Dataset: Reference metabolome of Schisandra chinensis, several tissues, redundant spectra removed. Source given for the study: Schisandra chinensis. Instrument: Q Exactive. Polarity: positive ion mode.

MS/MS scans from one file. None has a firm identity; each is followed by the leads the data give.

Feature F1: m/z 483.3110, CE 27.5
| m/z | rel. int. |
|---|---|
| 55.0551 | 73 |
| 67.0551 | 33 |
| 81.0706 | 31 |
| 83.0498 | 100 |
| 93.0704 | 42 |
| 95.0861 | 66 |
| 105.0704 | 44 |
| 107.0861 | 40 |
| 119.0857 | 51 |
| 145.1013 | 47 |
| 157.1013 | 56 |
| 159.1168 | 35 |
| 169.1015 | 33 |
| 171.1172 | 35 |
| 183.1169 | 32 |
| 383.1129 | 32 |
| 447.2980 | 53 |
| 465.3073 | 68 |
Best ion formula, uncertain: C30H43O5+.
Fragment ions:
55.0551: C4H7+
67.0551: C5H7+
81.0706: C6H9+
83.0498: C5H7O+
93.0704: C7H9+
95.0861: C7H11+
105.0704: C8H9+
107.0861: C8H11+
119.0857: C9H11+
145.1013: C11H13+
157.1013: C12H13+
159.1168: C12H15+
169.1015: C13H13+
171.1172: C13H15+
183.1169: C14H15+

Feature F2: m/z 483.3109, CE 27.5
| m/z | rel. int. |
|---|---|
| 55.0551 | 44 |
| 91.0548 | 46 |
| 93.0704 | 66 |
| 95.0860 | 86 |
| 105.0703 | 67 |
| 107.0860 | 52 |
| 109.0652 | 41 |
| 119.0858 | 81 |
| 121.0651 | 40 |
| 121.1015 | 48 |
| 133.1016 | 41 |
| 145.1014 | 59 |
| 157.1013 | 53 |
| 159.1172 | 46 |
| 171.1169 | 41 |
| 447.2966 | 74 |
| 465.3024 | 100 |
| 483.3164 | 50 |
Best ion formula, uncertain: C30H43O5+.
Fragment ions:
55.0551: C4H7+
91.0548: C7H7+
93.0704: C7H9+
95.0860: C7H11+
105.0703: C8H9+
107.0860: C8H11+
109.0652: C7H9O+
119.0858: C9H11+
121.0651: C8H9O+
121.1015: C9H13+
133.1016: C10H13+
145.1014: C11H13+
157.1013: C12H13+
159.1172: C12H15+
171.1169: C13H15+
483.3164: C30H43O5+ precursor

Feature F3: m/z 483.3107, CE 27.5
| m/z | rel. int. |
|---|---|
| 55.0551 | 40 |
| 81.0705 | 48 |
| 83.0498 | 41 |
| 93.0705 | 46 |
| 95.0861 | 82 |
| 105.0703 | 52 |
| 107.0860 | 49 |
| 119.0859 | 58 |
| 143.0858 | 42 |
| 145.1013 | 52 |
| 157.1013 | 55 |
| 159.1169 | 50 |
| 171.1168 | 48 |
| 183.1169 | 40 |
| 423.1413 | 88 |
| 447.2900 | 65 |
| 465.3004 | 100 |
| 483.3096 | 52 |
Best ion formula, uncertain: C30H43O5+. This spectrum alone may not be enough to confirm it.
Fragment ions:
55.0551: C4H7+
81.0705: C6H9+
83.0498: C5H7O+
93.0705: C7H9+
95.0861: C7H11+
105.0703: C8H9+
107.0860: C8H11+
119.0859: C9H11+
143.0858: C11H11+
145.1013: C11H13+
157.1013: C12H13+
159.1169: C12H15+
171.1168: C13H15+
183.1169: C14H15+
447.2900: C30H39O3+
465.3004: C30H41O4+
483.3096: C30H43O5+ precursor
